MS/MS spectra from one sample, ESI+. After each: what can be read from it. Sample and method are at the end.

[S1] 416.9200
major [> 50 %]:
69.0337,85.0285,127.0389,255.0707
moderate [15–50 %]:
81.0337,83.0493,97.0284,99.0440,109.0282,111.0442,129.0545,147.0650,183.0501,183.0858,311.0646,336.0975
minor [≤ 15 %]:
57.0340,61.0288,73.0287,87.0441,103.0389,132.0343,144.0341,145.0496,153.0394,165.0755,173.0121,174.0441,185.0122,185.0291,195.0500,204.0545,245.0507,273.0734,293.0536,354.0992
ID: By mass alone: 145.0496 C6H9O4+, 129.0545 C6H9O3+, 127.0389 C6H7O3+, 111.0442 C6H7O2+, 109.0282 C6H5O2+, 103.0389 C4H7O3+, 99.0440 C5H7O2+, 97.0284 C5H5O2+, 87.0441 C4H7O2+, 85.0285 C4H5O2+, 83.0493 C5H7O+, 81.0337 C5H5O+, 73.0287 C3H5O2+, 69.0337 C4H5O+, 61.0288 C2H5O2+, 57.0340 C3H5O+. Observed at 0.2 min.

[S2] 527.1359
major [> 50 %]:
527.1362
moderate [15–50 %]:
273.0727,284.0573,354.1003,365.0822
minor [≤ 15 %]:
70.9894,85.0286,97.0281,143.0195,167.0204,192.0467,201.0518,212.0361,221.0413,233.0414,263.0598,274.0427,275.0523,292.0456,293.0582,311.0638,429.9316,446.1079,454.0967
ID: By mass alone: 97.0281 C5H5O2+, 85.0286 C4H5O2+. Observed at 0.3 min.

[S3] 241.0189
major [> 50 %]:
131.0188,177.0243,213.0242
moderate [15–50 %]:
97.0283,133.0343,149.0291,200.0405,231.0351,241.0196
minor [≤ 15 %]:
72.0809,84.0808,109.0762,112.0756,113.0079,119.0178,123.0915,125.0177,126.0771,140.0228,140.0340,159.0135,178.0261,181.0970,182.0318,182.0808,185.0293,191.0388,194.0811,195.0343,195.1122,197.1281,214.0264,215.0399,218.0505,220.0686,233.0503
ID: Losses from the precursor: CO to 213.0242. Observed at 0.4 min.

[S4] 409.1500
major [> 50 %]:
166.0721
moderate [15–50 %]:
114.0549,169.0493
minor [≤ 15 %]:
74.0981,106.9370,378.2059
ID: By mass alone: 166.0721 C6H8N5O+, 114.0549 C5H8NO2+. Observed at 0.6 min.

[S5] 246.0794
major [> 50 %]:
182.0633 [C9H12NOS+ loss of CH2O2 + H2O],228.0686 [C10H14NO3S+ loss of H2O]
moderate [15–50 %]:
210.0579 [C10H12NO2S+ loss of 2 H2O]
minor [≤ 15 %]:
112.1114 [C7H14N+],142.1226 [C8H16NO+],183.0671,228.1137,229.1546
ID: C10H16NO4S+; most likely C10H15NO4S as [M+H]+. No structure assigned. Observed at 0.9 min.
Ranked candidates for C10H15NO4S [M+H]+: O=C(O)CCCCC1SCC2NC(=O)OC21 (0.17); O=C(O)CCCCC(=O)NC1CCSC1=O (in silico) (0.05); other (0.78)

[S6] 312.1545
major [> 50 %]:
141.1021 [C7H13N2O+],169.0971 [C8H13N2O2+]
moderate [15–50 %]:
312.1548 [C14H22N3O5+ precursor]
minor [≤ 15 %]:
116.0706 [C5H10NO2+],197.0919 [C9H13N2O3+]
ID: Best ion formula, uncertain: C14H22N3O5+. Observed at 1.0 min.

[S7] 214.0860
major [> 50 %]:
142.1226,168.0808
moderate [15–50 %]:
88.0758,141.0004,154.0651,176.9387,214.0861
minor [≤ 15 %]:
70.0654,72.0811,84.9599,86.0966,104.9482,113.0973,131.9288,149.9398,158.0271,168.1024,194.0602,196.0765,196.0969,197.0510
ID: Ion formula C13H12NO2+; adduct and structure open. Observed at 1.1 min.

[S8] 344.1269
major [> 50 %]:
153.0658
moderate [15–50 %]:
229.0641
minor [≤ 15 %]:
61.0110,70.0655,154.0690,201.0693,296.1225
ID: Formula candidates: C14H22N3O5S+ (score 0.67, explains 90%). The first would be C14H21N3O5S as [M+H]+. Assuming C14H22N3O5S+: fragment formulas: 229.0641 C9H13N2O3S+, 201.0693 C8H13N2O2S+, 153.0658 C7H9N2O2+, 70.0655 C4H8N+, 61.0110 C2H5S+. Observed at 1.2 min.

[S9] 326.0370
major [> 50 %]:
233.0361 [C9H7N5OS+•],308.0262 [C11H10N5O2S2+ loss of H2O],326.0369 [C11H12N5O3S2+ precursor]
moderate [15–50 %]:
232.0295 [C9H6N5OS+ loss of C2H6O2S],246.0455,260.0241 [C10H6N5O2S+ loss of CH6OS],261.0311 [C10H7N5O2S+•]
minor [≤ 15 %]:
58.0828,58.9351,127.9329,152.0413,234.0416,279.0252,295.0184 [C10H9N5O2S2+•]
ID: [M+H]+ of C11H11N5O3S2, probably Urothion, CSc1c(C(O)CO)sc2nc3nc(N)[nH]c(=O)c3nc12. Class: Pteridines and derivatives. Observed at 1.3 min.
Ranked candidates for C11H11N5O3S2 [M+H]+: Urothion, CSc1c(C(O)CO)sc2nc3nc(N)[nH]c(=O)c3nc12 (0.76); other (0.24)

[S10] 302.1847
major [> 50 %]:
100.0757 [C5H10NO+],186.0916 [C12H12NO+]
moderate [15–50 %]:
168.0805 [C12H10N+]
minor [≤ 15 %]:
66.0279,70.0653 [C4H8N+],79.9513,90.0116,154.8385,169.1334 [C9H17N2O+],193.8681,237.9086,302.1872 [C17H24N3O2+ precursor]
ID: C17H24N3O2+; most likely C17H23N3O2 as [M+H]+. No structure assigned. Observed at 2.0 min.

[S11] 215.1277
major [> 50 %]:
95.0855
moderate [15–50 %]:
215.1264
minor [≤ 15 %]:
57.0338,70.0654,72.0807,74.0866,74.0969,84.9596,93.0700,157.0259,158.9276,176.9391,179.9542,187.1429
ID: By mass alone: 95.0855 C7H11+, 93.0700 C7H9+, 74.0969 C4H12N+, 72.0807 C4H10N+, 70.0654 C4H8N+, 57.0338 C3H5O+. Formula candidates: C11H19O4+ (score 0.13, explains 36%). Observed at 2.1 min.

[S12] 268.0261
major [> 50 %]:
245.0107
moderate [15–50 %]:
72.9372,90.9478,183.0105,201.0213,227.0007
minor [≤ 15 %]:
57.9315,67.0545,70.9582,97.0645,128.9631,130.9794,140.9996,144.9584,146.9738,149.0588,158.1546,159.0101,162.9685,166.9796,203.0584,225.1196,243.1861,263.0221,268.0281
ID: Likely iron adduct ion: FeC10H14NO4+. Observed at 2.2 min.

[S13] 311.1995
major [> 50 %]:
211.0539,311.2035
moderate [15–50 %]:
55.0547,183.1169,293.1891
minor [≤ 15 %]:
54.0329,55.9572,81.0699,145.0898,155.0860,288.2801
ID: Best ion formula, uncertain: C21H27O2+. Observed at 2.2 min.

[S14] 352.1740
major [> 50 %]:
133.0647 [C9H9O+]
moderate [15–50 %]:
161.0593 [C10H9O2+],251.1070 [C17H15O2+],263.1069 [C18H15O2+ loss of H11NO4],269.1171 [C17H17O3+ loss of CH9NO3]
minor [≤ 15 %]:
86.0967,149.0596 [C9H9O2+],159.0794 [C11H11O+],175.0751 [C11H11O2+],187.0755 [C12H11O2+],281.1167 [C18H17O3+ loss of H9NO3]
ID: C18H26NO6+; most likely C18H22O6 as [M+NH4]+. No structure assigned. Observed at 2.2 min.

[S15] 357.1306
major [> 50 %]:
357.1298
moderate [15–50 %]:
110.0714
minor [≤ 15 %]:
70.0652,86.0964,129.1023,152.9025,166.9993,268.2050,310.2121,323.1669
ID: By mass alone: 129.1023 C6H13N2O+, 110.0714 C5H8N3+, 86.0964 C5H12N+, 70.0652 C4H8N+. Possible markers: 110.0714 (histidine immonium), 86.0964 (leucine or isoleucine immonium), 70.0652 (proline immonium). Observed at 2.3 min.

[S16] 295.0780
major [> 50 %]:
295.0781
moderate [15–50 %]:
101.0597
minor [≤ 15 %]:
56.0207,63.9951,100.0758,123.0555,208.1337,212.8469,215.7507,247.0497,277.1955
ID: By mass alone: 101.0597 C5H9O2+. Observed at 2.3 min.

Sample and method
Species: Rattus norvegicus
Mass spectrometer: Q Exactive
Preparation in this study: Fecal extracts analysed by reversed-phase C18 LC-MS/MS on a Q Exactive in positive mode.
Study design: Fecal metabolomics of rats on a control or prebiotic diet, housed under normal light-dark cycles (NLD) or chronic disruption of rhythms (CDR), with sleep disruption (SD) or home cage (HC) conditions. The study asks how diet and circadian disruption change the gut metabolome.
This injection: material: feces; treatment: prebiotic diet; setting: chronic disruption of rhythms
Title: ONR Primary - Rat - fecal
